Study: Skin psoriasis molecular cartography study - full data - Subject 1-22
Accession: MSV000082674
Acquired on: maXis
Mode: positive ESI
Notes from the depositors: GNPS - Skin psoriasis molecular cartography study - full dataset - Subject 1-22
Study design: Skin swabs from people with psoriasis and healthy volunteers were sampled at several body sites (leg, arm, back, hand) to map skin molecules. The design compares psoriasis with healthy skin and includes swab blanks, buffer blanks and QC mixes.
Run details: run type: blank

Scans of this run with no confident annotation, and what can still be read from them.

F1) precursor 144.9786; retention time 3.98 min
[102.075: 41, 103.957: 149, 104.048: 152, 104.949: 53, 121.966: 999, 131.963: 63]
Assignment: Reads as inorganic or metal-containing ion.

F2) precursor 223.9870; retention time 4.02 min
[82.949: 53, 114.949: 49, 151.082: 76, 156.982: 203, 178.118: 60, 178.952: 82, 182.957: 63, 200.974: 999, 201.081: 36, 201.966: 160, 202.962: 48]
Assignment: Reads as inorganic or metal-containing ion.

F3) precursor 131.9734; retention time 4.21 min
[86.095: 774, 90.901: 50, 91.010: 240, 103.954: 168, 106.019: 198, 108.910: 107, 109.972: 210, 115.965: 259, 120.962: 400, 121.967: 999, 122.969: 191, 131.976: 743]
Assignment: Reads as inorganic or metal-containing ion. A better scan would help confirm this.

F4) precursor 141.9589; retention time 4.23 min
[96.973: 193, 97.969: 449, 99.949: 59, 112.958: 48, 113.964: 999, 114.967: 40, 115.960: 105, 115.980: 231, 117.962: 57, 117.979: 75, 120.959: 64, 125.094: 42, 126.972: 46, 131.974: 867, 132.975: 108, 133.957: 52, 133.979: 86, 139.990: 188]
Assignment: Reads as inorganic or metal-containing ion.

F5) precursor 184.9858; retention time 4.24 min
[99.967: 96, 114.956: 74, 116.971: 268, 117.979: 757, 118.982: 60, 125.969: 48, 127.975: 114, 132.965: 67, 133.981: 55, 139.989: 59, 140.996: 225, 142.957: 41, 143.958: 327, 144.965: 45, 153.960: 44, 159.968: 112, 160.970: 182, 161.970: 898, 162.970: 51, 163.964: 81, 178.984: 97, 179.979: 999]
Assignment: Reads as inorganic or metal-containing ion.

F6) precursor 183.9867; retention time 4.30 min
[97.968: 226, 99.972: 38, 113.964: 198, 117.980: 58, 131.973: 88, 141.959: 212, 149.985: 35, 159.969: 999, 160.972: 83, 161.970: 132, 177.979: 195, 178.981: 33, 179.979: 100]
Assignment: Reads as inorganic or metal-containing ion.

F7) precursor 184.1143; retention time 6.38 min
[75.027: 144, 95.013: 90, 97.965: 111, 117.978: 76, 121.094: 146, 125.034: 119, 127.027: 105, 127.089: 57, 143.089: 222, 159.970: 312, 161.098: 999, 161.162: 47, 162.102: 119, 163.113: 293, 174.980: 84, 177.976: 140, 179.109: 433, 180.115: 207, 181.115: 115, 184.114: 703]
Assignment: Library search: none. No confident formula.

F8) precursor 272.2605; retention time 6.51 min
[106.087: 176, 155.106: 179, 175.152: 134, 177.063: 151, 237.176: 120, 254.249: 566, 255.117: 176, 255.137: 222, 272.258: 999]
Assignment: Tentative composition C16H34NO2+. A better scan would help confirm this.

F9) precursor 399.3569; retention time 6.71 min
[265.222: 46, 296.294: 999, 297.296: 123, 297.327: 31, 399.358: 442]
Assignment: [M+H]+ of C23H46N2O3; probably pendecamaine, CCCCCCCCCCCCCCCC(=O)NCCC[N+](C)(C)CC(=O)[O-] or a near isomer.
Chance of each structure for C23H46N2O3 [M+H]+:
pendecamaine, CCCCCCCCCCCCCCCC(=O)NCCC[N+](C)(C)CC(=O)[O-] 80%
other 20%
Fragment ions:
296.294 C19H38NO+
399.358 C23H47N2O3+ precursor

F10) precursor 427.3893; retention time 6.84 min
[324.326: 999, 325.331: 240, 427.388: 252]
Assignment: Tentatively carboxymethyl-dimethyl-[3-(octadecanoylamino)propyl]azanium, CCCCCCCCCCCCCCCCCC(=O)NCCC[N+](C)(C)CC(=O)[O-] or a related isomer (C25H50N2O3, [M+H]+). A better scan would help confirm this.
Chance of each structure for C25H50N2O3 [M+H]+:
carboxymethyl-dimethyl-[3-(octadecanoylamino)propyl]azanium, CCCCCCCCCCCCCCCCCC(=O)NCCC[N+](C)(C)CC(=O)[O-] 55%
CC(C)CCCCCCCCCCCCCCC(=O)NCCC[N+](C)(C)CC(=O)[O-] 4%
other 41%
Fragment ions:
324.326 C21H42NO+
427.388 C25H51N2O3+ precursor

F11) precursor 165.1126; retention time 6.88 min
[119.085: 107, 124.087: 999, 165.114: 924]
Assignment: Tentative composition C8H13N4+. A better scan would help confirm this.
Fragment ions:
124.087 C6H10N3+
165.114 C8H13N4+ precursor

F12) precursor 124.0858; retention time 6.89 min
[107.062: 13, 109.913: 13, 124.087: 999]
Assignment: Tentative composition C6H10N3+. A better scan would help confirm this.

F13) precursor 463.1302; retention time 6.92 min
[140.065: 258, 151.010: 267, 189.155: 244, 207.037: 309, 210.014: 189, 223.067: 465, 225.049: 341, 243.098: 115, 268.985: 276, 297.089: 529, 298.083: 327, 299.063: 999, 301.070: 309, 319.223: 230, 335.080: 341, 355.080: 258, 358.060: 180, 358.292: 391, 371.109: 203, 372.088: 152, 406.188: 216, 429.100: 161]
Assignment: Tentative composition C23H22F3N2O3S+. A better scan would help confirm this.
Fragment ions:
298.083 C18H11F3N+
355.080 C20H16FO3S+
429.100 C23H18F3NO2S+•

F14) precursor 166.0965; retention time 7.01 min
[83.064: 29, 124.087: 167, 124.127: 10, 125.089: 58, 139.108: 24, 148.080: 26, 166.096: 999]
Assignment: Likely formula C8H11N3O ([M+H]+, ion C8H12N3O+). A better scan would help confirm this.
Fragment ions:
124.087 C6H10N3+
166.096 C8H12N3O+ precursor

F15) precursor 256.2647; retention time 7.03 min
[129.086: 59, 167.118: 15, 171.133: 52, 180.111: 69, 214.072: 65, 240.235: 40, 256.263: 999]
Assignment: Tentative composition C16H34NO+. A better scan would help confirm this.

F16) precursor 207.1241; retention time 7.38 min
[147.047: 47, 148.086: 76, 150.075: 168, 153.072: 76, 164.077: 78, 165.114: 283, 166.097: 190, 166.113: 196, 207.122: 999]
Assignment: Tentative composition C10H15N4O+.

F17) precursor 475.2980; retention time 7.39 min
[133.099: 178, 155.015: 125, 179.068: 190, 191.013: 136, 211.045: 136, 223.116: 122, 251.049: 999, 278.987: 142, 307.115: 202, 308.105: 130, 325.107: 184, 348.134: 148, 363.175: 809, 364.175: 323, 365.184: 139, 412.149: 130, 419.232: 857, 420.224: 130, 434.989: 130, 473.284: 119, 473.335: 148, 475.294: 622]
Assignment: Likely formula C28H43O4P ([M+H]+, ion C28H44O4P+).

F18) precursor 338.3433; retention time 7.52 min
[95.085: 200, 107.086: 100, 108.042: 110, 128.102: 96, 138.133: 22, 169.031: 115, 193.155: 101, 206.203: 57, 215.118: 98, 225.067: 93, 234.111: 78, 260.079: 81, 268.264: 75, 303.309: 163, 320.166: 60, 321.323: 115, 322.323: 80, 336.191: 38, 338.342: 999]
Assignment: Tentative composition C22H44NO+. This spectrum alone may not be enough to confirm it.

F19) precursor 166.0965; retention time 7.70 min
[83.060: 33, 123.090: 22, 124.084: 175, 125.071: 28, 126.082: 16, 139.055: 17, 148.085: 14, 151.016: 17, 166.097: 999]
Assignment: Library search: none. No confident formula. Neutral losses: HNCO to 123.090. Fragments with one fitting formula: 83.060 C4H7N2+.

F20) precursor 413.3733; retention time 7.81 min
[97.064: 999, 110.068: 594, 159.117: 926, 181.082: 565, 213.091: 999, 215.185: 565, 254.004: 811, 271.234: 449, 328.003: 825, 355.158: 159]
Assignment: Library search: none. Ranked ion formulas (unconfirmed): C24H49N2O3+, score 0.28. Fragments with one fitting formula: 159.117 C12H15+.

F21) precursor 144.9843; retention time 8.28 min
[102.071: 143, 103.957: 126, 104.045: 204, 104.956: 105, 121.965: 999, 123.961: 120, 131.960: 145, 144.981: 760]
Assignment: Reads as inorganic or metal-containing ion. A better scan would help confirm this.

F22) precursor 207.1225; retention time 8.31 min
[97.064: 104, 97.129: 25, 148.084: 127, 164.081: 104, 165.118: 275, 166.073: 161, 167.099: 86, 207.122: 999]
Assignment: Tentative composition C10H15N4O+. A better scan would help confirm this.
